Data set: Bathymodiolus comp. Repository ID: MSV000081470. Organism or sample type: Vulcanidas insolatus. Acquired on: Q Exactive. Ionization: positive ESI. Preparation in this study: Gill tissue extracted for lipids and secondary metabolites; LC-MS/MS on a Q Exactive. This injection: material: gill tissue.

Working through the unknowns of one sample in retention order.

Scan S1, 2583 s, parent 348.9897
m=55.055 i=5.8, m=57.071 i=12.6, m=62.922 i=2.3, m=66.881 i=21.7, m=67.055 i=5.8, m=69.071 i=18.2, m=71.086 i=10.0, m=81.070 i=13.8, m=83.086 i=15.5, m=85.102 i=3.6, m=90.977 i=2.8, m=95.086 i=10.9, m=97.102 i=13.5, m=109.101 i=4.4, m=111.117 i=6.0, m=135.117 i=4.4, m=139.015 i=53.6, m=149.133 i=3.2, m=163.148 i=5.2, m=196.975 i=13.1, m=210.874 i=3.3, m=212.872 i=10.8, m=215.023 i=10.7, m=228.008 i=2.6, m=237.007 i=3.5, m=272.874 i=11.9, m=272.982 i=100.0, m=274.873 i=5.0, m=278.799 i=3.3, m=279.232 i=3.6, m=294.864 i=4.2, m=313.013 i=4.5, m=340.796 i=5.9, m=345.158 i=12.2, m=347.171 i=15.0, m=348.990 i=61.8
Composition C9H18Cl3NaO4P+; not identified further.

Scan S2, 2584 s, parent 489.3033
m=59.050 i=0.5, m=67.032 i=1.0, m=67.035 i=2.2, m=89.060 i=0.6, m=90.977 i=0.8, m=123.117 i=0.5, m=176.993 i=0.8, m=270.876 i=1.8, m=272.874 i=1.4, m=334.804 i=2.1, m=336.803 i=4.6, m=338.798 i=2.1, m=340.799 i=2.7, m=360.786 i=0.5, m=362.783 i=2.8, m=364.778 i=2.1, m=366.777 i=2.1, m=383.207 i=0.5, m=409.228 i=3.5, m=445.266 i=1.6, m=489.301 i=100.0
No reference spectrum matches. No confident formula. Fragments with one fitting formula: 123.117 C9H15+, 89.060 C4H9O2+, 59.050 C3H7O+.

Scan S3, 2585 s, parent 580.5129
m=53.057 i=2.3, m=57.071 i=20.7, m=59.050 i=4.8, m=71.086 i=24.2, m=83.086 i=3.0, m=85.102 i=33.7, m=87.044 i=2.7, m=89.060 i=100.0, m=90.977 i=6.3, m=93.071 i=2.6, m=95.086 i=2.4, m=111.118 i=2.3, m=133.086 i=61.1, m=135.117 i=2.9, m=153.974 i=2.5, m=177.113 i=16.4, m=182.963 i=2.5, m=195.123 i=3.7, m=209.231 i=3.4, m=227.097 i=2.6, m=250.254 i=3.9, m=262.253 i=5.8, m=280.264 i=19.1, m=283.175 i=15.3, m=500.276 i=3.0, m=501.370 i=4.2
Tentative composition C32H70NO7+. This spectrum alone may not be enough to confirm it. (p = 0.57).
Fragment ions: 57.071: C4H9+ | 59.050: C3H7O+ | 71.086: C5H11+ | 85.102: C6H13+ | 262.253: C18H32N+ | 280.264: C18H34NO+ | 283.175: C12H27O7+

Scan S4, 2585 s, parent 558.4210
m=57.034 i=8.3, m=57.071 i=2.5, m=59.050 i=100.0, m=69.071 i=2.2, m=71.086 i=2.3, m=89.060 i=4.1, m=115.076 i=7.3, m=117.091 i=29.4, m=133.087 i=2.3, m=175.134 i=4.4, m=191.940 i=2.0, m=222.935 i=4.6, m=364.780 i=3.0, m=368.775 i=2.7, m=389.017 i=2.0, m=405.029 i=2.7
Tentatively PPG (9), CC(O)COC(C)COC(C)COC(C)COC(C)COC(C)COC(C)COC(C)COC(C)CO (C27H56O10, [M+NH4]+). (p = 0.58).
Fragment ions: 57.034: C3H5O+ | 59.050: C3H7O+ | 89.060: C4H9O2+ | 115.076: C6H11O2+ | 117.091: C6H13O2+ | 175.134: C9H19O3+
Possible structures for C27H56O10 [M+NH4]+ (probability): PPG (9), CC(O)COC(C)COC(C)COC(C)COC(C)COC(C)COC(C)COC(C)COC(C)CO 0.58 | something else 0.42

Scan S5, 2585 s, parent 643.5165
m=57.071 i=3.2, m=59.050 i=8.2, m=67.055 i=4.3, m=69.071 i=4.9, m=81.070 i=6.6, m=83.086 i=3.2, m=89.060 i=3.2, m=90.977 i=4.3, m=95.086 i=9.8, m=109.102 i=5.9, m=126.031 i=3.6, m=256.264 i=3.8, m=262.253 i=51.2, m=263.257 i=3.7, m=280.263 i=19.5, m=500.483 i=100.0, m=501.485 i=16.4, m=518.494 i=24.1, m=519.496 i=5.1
Tentatively CCCCCCCCCC=CCCC=CC(O)C(COP(=O)(O)CCN)NC(=O)CCCCCCCCCCCCCCC or a related isomer (C36H71N2O5P, [M+H]+). (p = 0.52).
Fragment ions: 59.050: C3H7O+ | 67.055: C5H7+ | 69.071: C5H9+ | 81.070: C6H9+ | 95.086: C7H11+ | 109.102: C8H13+ | 500.483: C34H62NO+ | 518.494: C34H64NO2+
Possible structures for C36H71N2O5P [M+H]+ (probability): CCCCCCCCCC=CCCC=CC(O)C(COP(=O)(O)CCN)NC(=O)CCCCCCCCCCCCCCC 0.38 | something else 0.62

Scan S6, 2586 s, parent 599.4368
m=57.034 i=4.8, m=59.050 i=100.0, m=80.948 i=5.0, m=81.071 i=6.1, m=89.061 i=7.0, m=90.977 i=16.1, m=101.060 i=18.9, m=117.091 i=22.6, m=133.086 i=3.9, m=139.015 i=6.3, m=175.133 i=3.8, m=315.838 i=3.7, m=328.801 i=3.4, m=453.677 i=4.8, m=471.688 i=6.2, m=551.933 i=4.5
Tentatively CC(O)COC(C)COC(C)COC(C)COC(C)COCC(C)OCC(C)OCC(C)OCC(C)OCC(C)O or a related isomer (C30H62O11, [M+H]+). (p = 0.52).
Fragment ions: 57.034: C3H5O+ | 59.050: C3H7O+ | 81.071: C6H9+ | 89.061: C4H9O2+ | 101.060: C5H9O2+ | 117.091: C6H13O2+
Possible structures for C30H62O11 [M+H]+ (probability): PPG (10), CC(O)COC(C)COC(C)COC(C)COC(C)COC(C)COC(C)COC(C)COC(C)COC(C)CO 0.30 | CC(O)COC(C)COC(C)COC(C)COC(C)COCC(C)OCC(C)OCC(C)OCC(C)OCC(C)O 0.13 | something else 0.57

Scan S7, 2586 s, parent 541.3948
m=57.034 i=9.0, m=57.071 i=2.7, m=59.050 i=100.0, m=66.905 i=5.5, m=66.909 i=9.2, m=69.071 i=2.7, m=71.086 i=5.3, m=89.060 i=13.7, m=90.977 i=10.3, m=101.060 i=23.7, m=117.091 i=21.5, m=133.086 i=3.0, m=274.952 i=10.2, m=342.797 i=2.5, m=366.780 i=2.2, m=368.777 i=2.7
Tentatively PPG (9), CC(O)COC(C)COC(C)COC(C)COC(C)COC(C)COC(C)COC(C)COC(C)CO (C27H56O10, [M+H]+). (p = 0.62).
Fragment ions: 57.034: C3H5O+ | 59.050: C3H7O+ | 71.086: C5H11+ | 89.060: C4H9O2+ | 101.060: C5H9O2+ | 117.091: C6H13O2+
Possible structures for C27H56O10 [M+H]+ (probability): PPG (9), CC(O)COC(C)COC(C)COC(C)COC(C)COC(C)COC(C)COC(C)COC(C)CO 0.62 | something else 0.38

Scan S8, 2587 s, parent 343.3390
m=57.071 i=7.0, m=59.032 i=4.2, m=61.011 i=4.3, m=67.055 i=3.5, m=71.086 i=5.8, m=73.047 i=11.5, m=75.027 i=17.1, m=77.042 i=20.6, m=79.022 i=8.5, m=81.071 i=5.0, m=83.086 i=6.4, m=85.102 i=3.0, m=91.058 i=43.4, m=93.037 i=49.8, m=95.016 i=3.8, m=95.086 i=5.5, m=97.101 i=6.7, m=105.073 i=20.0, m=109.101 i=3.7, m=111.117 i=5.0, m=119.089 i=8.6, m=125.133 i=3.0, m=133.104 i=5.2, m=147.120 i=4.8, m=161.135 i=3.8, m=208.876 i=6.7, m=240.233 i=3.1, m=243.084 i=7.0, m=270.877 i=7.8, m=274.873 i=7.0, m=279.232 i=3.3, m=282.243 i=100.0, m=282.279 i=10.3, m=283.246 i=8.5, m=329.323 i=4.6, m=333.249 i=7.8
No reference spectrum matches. No confident formula. Fragments with one fitting formula: 97.101 C7H13+, 95.086 C7H11+, 83.086 C6H11+, 71.086 C5H11+.
